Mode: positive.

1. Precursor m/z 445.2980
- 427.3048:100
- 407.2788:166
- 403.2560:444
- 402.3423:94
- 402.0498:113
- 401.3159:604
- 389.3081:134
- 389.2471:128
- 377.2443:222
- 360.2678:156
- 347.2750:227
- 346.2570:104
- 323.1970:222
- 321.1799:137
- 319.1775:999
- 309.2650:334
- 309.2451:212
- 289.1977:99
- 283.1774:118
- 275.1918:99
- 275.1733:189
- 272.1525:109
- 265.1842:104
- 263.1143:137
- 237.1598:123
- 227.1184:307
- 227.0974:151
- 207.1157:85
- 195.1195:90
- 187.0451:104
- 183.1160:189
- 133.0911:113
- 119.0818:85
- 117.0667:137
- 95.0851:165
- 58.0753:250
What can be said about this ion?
Low-mass fragments fit 119.0818 C4H11N2O2+, 95.0851 C7H11+. RT = 8.5 min

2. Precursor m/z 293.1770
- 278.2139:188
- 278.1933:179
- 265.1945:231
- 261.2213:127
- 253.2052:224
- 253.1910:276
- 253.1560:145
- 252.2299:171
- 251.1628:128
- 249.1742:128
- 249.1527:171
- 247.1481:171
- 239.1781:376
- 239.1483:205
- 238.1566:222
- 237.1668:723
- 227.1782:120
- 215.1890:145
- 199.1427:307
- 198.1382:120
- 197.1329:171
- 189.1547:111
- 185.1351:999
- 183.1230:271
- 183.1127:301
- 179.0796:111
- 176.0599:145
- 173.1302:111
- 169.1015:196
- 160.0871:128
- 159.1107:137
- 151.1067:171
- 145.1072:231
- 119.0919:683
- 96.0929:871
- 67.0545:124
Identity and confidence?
Low-mass fragments fit 160.0871 C9H10N3+, 67.0545 C5H7+. RT = 8.5 min

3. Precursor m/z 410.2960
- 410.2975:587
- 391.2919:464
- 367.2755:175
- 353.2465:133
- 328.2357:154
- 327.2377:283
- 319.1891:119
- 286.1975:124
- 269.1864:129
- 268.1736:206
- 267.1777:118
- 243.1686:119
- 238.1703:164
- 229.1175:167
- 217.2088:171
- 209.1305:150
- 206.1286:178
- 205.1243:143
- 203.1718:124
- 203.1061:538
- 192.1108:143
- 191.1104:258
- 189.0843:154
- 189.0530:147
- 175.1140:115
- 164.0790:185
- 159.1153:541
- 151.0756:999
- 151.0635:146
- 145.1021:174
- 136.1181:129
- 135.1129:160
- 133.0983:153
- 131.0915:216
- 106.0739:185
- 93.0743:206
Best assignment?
Low-mass fragments fit 145.1021 C11H13+, 135.1129 C5H15N2O2+. RT = 8.5 min

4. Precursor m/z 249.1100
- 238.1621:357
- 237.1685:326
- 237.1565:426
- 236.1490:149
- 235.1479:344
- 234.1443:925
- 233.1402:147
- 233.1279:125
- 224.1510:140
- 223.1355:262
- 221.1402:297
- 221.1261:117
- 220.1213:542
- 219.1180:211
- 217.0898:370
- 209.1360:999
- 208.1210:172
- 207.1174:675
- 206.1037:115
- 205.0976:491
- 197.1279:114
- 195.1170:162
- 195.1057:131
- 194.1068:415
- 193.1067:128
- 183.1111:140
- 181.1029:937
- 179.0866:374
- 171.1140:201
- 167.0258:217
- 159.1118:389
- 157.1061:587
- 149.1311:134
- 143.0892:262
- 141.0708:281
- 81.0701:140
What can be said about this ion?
Low-mass fragments fit 81.0701 C6H9+. RT = 8.5 min

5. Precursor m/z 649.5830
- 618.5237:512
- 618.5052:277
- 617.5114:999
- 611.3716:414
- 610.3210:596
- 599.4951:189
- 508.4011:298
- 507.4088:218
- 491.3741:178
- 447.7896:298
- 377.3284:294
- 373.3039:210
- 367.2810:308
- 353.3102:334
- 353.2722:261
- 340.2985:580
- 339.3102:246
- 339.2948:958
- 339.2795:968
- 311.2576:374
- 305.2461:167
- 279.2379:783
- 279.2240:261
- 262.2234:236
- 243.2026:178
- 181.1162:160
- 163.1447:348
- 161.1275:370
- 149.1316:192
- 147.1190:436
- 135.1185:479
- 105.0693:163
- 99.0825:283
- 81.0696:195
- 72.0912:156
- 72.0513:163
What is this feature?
Low-mass fragments fit 163.1447 C7H19N2O2+, 81.0696 C6H9+. RT = 8.5 min

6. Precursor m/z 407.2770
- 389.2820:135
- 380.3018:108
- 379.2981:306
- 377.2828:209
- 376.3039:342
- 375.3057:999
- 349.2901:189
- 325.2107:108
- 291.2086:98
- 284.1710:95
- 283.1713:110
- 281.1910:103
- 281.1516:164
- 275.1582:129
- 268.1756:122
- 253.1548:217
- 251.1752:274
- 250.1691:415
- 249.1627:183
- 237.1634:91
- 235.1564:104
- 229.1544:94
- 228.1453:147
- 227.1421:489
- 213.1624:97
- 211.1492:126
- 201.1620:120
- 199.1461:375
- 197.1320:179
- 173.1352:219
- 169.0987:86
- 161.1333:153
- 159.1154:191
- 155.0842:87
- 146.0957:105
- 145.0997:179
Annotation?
Low-mass fragments fit 161.1333 C12H17+. RT = 8.6 min

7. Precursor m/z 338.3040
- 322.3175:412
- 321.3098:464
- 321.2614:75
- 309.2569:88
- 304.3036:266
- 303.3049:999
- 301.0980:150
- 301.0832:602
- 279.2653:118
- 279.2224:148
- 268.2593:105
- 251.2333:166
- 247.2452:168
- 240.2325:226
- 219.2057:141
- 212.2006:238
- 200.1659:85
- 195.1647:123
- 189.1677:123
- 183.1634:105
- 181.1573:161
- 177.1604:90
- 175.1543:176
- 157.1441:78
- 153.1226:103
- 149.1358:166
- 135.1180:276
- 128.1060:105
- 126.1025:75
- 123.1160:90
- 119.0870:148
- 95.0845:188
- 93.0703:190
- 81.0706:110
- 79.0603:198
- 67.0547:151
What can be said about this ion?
Low-mass fragments fit 126.1025 C6H12N3+, 93.0703 C7H9+, 81.0706 C6H9+, 67.0547 C5H7+. RT = 8.6 min

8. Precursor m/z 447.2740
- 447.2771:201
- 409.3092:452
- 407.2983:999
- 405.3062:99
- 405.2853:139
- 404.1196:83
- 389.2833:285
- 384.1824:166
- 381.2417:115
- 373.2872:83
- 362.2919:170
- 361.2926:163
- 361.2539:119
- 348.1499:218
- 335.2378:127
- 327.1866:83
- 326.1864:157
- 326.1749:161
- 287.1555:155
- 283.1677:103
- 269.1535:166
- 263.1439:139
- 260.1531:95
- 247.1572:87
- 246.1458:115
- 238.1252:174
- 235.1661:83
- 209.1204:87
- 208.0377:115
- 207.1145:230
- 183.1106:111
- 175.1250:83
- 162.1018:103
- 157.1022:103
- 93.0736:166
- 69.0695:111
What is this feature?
Low-mass fragments fit 157.1022 C12H13+, 69.0695 C5H9+. RT = 8.6 min

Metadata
Organism: Lecanicillium psalliotae
Acquired on: Xevo TQ MS
Strain: H35
Medium: brown rice
Dataset: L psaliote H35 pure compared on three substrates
